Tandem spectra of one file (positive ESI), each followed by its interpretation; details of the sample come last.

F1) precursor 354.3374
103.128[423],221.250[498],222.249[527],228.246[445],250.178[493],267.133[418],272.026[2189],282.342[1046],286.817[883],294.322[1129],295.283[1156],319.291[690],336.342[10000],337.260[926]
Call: Best ion formula, uncertain: C22H44NO2+. Much of the strong signal is not assigned to this ion. tR 33.9 min.

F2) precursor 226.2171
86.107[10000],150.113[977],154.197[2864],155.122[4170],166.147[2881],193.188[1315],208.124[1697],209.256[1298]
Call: Best ion formula, uncertain: C14H28NO+. A better scan would help confirm this. Much of the strong signal is not assigned to this ion. tR 34.0 min.

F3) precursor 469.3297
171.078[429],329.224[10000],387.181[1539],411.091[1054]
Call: Best ion formula, uncertain: C28H46NaO4+. A better scan would help confirm this. tR 33.9 min.

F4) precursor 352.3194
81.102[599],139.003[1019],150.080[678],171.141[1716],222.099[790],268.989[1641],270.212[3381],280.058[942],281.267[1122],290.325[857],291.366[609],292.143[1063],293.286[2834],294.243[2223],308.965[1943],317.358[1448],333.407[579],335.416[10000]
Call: Best ion formula, uncertain: C20H43NNaO2+. This ion alone may not settle the call. Much of the strong signal is not assigned to this ion. tR 33.9 min.

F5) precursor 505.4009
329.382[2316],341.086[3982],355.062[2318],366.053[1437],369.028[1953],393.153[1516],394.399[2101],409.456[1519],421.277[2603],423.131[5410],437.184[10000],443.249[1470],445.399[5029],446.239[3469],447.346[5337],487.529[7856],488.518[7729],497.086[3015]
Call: Best ion formula, uncertain: C30H53N2O4+. A better scan would help confirm this. Much of the strong signal is not assigned to this ion. tR 33.9 min.

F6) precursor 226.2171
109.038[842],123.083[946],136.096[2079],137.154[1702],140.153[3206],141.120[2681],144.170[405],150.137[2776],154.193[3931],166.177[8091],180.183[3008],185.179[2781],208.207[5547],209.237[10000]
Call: Best ion formula, uncertain: C14H28NO+. A better scan would help confirm this. Much of the strong signal is not assigned to this ion. tR 33.8 min.

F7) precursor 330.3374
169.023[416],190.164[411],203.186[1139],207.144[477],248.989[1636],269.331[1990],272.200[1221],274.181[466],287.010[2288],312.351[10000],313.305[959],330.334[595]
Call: Best ion formula, uncertain: C20H44NO2+. Much of the strong signal is not assigned to this ion. tR 33.9 min.

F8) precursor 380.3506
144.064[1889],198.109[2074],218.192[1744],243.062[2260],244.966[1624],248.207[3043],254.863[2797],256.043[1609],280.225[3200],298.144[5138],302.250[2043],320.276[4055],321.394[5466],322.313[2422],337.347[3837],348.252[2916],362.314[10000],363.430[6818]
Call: Best ion formula, uncertain: C22H47NNaO2+. This ion alone may not settle the call. tR 33.8 min.

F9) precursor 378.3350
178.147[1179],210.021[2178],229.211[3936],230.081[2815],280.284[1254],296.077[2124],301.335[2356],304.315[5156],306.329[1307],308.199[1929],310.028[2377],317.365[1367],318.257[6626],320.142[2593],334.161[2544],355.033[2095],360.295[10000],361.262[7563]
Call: The ion is C22H45NNaO2+. This ion alone may not settle the call. Much of the strong signal is not assigned to this ion. tR 34.0 min.

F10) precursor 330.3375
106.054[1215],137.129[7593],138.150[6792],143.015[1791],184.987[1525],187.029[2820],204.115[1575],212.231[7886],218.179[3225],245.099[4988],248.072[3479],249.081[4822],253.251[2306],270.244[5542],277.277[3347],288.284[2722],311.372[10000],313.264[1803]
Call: Best ion formula, uncertain: C20H44NO2+. Much of the strong signal is not assigned to this ion. tR 33.8 min.

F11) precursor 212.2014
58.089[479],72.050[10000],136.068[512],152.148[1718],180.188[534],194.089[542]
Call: The ion is C13H26NO+. A better scan would help confirm this. Much of the strong signal is not assigned to this ion. tR 33.8 min.

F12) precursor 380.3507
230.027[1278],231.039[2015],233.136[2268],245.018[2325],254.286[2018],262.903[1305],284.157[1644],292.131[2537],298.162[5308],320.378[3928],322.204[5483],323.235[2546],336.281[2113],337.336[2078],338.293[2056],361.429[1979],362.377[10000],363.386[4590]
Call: Best ion formula, uncertain: C22H47NNaO2+. This ion alone may not settle the call. Much of the strong signal is not assigned to this ion. tR 34.0 min.

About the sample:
Sample origin: Homo sapiens
Instrument: LTQ Orbitrap Velos
Preparation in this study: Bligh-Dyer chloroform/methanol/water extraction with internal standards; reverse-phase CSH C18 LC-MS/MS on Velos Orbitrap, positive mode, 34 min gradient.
Treatment: viral protein NSP4 plasmid
Strain: HEK293T
Time: 48 h
Material: cells
Data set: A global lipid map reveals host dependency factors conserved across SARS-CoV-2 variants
